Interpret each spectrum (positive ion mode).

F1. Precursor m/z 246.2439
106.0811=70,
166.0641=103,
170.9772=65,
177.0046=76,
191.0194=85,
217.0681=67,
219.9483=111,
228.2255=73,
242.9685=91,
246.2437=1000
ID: Composition C14H32NO2+; not identified further. A better scan would help confirm this. Retention 3.9 min.

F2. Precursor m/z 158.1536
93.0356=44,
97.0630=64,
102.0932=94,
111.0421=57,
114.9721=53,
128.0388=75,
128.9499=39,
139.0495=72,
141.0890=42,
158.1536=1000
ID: Tentative composition C9H20NO+. A better scan would help confirm this. Retention 4.1 min.

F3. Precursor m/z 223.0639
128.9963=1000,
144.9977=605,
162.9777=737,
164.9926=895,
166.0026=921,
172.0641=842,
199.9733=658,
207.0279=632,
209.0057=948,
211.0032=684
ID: Likely siloxane background ion. A better scan would help confirm this. Confidence 0.93. Retention 4.2 min.

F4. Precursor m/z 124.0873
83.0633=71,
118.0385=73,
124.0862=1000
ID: Tentative composition C6H10N3+. A better scan would help confirm this. Retention 7.3 min.

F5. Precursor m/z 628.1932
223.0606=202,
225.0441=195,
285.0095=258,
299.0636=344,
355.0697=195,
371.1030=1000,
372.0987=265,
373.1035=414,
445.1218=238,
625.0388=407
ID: Likely siloxane background ion. A better scan would help confirm this. Confidence 0.88. Retention 8.0 min.

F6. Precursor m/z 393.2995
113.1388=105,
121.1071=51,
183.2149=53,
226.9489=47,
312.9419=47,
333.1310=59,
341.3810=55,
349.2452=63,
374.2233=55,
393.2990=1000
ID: Tentative composition C22H42NaO4+. A better scan would help confirm this. Retention 8.2 min.

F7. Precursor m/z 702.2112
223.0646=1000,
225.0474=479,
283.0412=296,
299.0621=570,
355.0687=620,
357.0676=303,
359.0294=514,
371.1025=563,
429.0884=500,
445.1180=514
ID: Likely siloxane background ion. A better scan would help confirm this. Confidence 0.93. Retention 8.4 min.

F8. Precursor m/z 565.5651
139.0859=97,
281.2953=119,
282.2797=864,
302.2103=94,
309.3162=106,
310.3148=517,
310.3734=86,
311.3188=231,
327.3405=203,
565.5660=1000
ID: Likely N-[2-(hexadecanoylamino)ethyl]octadecanamide, CCCCCCCCCCCCCCCCCC(=O)NCCNC(=O)CCCCCCCCCCCCCCC or a close isomer (C36H72N2O2, [M+H]+). Class: Fatty Acyls. A better scan would help confirm this. Confidence 0.70. Retention 8.7 min.
Annotated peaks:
- 565.5660: C36H73N2O2+ precursor
- 282.2797: C18H36NO+
- 281.2953: C18H37N2+
- 139.0859: C7H11N2O+
Chance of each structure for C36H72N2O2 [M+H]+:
- N-[2-(hexadecanoylamino)ethyl]octadecanamide, CCCCCCCCCCCCCCCCCC(=O)NCCNC(=O)CCCCCCCCCCCCCCC 70%
- something else 30%

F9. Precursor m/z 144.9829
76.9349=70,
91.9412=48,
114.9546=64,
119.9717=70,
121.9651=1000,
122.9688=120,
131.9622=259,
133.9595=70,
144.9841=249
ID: Likely inorganic or metal-containing ion. Confidence 0.80. Retention 8.9 min.

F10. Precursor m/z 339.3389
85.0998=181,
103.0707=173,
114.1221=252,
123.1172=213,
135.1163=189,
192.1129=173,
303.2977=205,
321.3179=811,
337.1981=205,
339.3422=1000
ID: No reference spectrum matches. Formula: undetermined. Retention 8.9 min.

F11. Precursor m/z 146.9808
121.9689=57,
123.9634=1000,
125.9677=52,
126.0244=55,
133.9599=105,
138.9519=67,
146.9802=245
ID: Likely inorganic or metal-containing ion. Confidence 0.80. Retention 9.0 min.

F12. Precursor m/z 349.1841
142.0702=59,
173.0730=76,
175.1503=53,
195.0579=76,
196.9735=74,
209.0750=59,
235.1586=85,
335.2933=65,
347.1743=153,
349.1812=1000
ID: Tentative composition C14H30NaO8+. A better scan would help confirm this. Retention 9.3 min.

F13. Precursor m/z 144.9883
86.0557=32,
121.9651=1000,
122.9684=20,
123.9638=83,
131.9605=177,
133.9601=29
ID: Likely inorganic or metal-containing ion. Confidence 0.80. Retention 9.4 min.

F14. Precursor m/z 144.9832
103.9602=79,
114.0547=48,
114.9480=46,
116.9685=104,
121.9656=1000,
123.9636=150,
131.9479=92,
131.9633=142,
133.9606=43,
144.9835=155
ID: Likely inorganic or metal-containing ion. Confidence 0.80. Retention 9.4 min.

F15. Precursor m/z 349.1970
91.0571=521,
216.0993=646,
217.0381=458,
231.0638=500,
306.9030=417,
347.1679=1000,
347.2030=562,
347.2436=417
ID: Tentative composition C18H30NaO5+. A better scan would help confirm this. Retention 9.5 min.

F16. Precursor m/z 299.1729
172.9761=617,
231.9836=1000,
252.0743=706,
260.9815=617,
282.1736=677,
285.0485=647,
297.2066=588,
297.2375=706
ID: Tentative composition C16H24N2NaO2+. A better scan would help confirm this. Retention 9.6 min.

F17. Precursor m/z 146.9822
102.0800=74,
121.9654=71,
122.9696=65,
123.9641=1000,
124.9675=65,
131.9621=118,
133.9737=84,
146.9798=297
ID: Likely inorganic or metal-containing ion. Confidence 0.80. Retention 9.7 min.

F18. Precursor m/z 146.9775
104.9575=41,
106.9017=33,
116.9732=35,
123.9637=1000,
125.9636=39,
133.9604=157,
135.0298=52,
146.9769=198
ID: Likely inorganic or metal-containing ion. Confidence 0.80. Retention 9.7 min.

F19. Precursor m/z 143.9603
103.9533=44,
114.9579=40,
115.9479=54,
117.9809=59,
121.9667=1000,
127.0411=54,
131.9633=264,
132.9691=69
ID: Likely inorganic or metal-containing ion. Confidence 0.80. Retention 9.7 min.

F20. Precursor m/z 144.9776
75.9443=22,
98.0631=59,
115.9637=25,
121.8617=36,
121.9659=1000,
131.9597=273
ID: Likely inorganic or metal-containing ion. Confidence 0.80. Retention 9.7 min.

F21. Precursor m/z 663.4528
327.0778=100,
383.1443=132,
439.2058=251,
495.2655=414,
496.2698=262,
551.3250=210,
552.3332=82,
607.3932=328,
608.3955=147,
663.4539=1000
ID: [M+H]+ of C42H63O4P, probably Tris(2,4-di-tert-butylphenyl)phosphate, CC(C)(C)c1ccc(OP(=O)(Oc2ccc(C(C)(C)C)cc2C(C)(C)C)Oc2ccc(C(C)(C)C)cc2C(C)(C)C)c(C(C)(C)C)c1. Retention 10.0 min.

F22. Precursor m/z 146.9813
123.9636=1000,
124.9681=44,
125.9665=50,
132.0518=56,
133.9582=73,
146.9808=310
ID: Likely inorganic or metal-containing ion. Confidence 0.80. Retention 10.1 min.

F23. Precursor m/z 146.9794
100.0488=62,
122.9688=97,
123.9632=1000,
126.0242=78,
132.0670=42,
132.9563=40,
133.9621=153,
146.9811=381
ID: Likely inorganic or metal-containing ion. Confidence 0.80. Retention 10.1 min.

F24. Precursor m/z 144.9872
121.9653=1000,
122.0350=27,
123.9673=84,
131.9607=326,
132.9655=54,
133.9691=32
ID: Likely inorganic or metal-containing ion. A better scan would help confirm this. Confidence 0.78. Retention 10.1 min.

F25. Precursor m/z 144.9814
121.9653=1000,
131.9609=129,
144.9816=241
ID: Likely inorganic or metal-containing ion. Confidence 0.80. Retention 10.2 min.

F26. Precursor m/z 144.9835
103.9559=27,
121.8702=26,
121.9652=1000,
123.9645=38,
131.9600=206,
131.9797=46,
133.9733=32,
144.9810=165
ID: Likely inorganic or metal-containing ion. Confidence 0.80. Retention 10.2 min.

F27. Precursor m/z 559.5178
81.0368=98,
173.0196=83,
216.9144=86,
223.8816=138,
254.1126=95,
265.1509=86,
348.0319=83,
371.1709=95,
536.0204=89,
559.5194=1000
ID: Composition C34H68N2NaO2+; not identified further. This ion alone may not settle the call. Retention 10.3 min.

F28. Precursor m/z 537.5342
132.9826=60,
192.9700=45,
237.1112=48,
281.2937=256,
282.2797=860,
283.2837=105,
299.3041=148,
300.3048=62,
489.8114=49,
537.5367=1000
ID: C34H69N2O2+; most likely C34H68N2O2 as [M+H]+. No structure assigned. Confidence 0.78. Retention 10.3 min.
Annotated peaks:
- 537.5367: C34H69N2O2+ precursor
- 299.3041: C18H39N2O+
- 282.2797: C18H36NO+
- 281.2937: C18H37N2+
Chance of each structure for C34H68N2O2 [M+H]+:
- N-[2-(hexadecanoylamino)ethyl]hexadecanamide, CCCCCCCCCCCCCCCC(=O)NCCNC(=O)CCCCCCCCCCCCCCC 34%
- 2-hexyl-N-[2-(2-hexyldecanoylamino)ethyl]decanamide, CCCCCCCCC(CCCCCC)C(=O)NCCNC(=O)C(CCCCCC)CCCCCCCC 5%
- something else 61%

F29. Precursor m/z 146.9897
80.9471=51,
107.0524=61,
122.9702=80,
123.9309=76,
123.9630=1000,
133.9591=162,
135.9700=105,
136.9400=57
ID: Likely inorganic or metal-containing ion. Confidence 0.80. Retention 10.3 min.

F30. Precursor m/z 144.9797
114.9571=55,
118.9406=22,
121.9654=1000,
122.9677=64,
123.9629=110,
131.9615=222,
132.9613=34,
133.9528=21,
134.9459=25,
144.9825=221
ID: Likely inorganic or metal-containing ion. Confidence 0.80. Retention 10.4 min.

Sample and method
This injection: blank or medium control
